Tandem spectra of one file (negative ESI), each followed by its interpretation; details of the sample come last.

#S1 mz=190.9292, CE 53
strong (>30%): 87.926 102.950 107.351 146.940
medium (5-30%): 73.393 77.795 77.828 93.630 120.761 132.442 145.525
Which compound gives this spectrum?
Reads as inorganic or metal-containing ion. RT = 13.6 min

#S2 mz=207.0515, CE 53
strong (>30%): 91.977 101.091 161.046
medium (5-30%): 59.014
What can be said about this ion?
Tentative composition C7H11O7-. This scan alone may not settle the call. Much of the strong signal is not assigned to this ion. RT = 13.6 min

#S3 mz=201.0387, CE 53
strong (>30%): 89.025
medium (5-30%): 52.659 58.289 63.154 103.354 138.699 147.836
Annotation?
Tentative composition C7H6N4NaO2-. Another ion of the same compound would help confirm this. Much of the strong signal is not assigned to this ion. RT = 13.6 min

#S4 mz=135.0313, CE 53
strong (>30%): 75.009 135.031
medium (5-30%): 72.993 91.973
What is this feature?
Tentative composition C5H3N4O-. This scan alone may not settle the call. RT = 13.7 min

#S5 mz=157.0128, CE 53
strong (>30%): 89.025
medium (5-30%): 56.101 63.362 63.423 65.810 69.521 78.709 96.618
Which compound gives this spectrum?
Tentative composition C5H2N4NaO-. Another ion of the same compound would help confirm this. Much of the strong signal is not assigned to this ion. RT = 13.7 min

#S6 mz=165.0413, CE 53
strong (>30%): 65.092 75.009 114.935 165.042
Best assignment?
Tentative composition C6H5N4O2-. Much of the strong signal is not assigned to this ion. RT = 13.7 min

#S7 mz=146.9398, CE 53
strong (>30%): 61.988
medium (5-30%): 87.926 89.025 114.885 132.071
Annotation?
Reads as inorganic or metal-containing ion. This scan alone may not settle the call. The spectrum may be mixed. RT = 13.7 min

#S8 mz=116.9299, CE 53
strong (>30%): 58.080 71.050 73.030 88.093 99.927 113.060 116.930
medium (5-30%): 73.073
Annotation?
Reads as inorganic or metal-containing ion. This scan alone may not settle the call. The spectrum may be mixed. RT = 13.8 min

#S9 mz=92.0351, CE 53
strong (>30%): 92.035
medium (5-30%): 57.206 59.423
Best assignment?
The ion is C2H6NO3-. This scan alone may not settle the call. RT = 13.8 min

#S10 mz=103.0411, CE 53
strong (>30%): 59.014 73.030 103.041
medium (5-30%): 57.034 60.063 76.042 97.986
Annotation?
No confident formula. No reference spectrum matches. RT = 13.8 min

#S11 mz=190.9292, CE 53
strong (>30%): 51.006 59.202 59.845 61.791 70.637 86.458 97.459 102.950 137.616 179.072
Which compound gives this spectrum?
Reads as inorganic or metal-containing ion. This scan alone may not settle the call. RT = 14.0 min

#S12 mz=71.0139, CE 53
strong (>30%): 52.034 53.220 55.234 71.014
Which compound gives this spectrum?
Tentative composition C3H3O2-. Another ion of the same compound would help confirm this. Much of the strong signal is not assigned to this ion. RT = 14.0 min

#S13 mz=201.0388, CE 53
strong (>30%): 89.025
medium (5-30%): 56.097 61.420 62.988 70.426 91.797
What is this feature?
Likely formula C7H8N4O2 ([M+Na-2H]-, ion C7H6N4NaO2-). Another ion of the same compound would help confirm this. RT = 14.0 min

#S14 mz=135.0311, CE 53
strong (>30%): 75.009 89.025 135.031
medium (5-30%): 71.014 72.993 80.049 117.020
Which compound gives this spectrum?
Mass differences fit H2O to 117.020. No confident formula. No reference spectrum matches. RT = 14.1 min

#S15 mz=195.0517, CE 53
strong (>30%): 75.009 [C2H3O3- (C5H4N4 lost)] 195.052 [C7H7N4O3- precursor]
medium (5-30%): 59.014 [C2H3O2- (C5H4N4O lost)] 59.018 91.972 100.014
What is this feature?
Tentative composition C7H7N4O3-. RT = 14.1 min

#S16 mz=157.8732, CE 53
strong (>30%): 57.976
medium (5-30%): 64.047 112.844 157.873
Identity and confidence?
Reads as inorganic or metal-containing ion. This scan alone may not settle the call. RT = 14.1 min

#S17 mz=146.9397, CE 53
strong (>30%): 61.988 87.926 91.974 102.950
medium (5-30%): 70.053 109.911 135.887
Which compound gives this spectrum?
Reads as inorganic or metal-containing ion. RT = 14.1 min

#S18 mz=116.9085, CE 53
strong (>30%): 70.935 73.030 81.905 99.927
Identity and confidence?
Reads as inorganic or metal-containing ion. The spectrum may be mixed. RT = 14.2 min

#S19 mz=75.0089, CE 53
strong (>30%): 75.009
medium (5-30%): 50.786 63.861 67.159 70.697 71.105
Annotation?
The ion is C2H3O3-. This scan alone may not settle the call. RT = 14.2 min

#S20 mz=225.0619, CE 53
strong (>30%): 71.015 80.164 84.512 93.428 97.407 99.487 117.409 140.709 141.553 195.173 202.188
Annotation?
Tentative composition C8H9N4O4-. Another ion of the same compound would help confirm this. Much of the strong signal is not assigned to this ion. RT = 14.3 min

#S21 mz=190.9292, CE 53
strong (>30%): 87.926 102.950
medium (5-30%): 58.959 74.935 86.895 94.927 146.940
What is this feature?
Reads as inorganic or metal-containing ion. RT = 14.3 min

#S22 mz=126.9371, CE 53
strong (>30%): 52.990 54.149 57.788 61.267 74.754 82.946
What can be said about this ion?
Reads as inorganic or metal-containing ion. This scan alone may not settle the call. RT = 14.3 min

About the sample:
Organism or sample type: Rattus norvegicus
Mass spectrometer: Thermo Q Exactive Orbitrap
Sample: dose: 15 mg/kg/day; treatment: fluoxetine; health: control (group housed); time: 3 weeks treatment; material: serum; group: Control
Title: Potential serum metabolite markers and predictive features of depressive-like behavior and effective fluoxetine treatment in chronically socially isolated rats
